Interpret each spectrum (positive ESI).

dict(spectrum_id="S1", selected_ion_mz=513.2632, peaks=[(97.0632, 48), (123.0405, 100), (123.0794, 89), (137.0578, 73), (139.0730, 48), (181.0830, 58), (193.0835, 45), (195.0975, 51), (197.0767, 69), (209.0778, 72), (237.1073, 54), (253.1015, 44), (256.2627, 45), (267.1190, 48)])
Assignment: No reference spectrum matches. Formula: undetermined. It comes off at 10.2 min.

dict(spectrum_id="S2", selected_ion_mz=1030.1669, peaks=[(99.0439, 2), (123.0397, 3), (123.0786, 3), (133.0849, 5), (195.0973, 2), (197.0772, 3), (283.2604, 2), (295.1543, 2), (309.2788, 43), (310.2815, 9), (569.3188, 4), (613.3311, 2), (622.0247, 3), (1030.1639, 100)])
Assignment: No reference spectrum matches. Formula: undetermined. Small ions: 133.0849 C6H13O3+, 99.0439 C5H7O2+. It comes off at 11.3 min.

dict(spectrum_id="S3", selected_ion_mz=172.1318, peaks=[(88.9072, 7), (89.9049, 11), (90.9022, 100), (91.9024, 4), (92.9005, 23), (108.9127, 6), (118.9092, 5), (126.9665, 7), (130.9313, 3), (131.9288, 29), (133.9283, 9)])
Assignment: Ion formula probably C9H18NO2+. Much of the strong signal is not assigned to this ion. It comes off at 13.2 min.

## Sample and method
Species named by the depositors: Homo sapiens
Mass spectrometer: maXis
Run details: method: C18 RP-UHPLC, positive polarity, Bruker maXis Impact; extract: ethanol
Study: CIAO C18-LC-MS/MS Positive Polarity
Keywords: fecal, plasma, food
Accession: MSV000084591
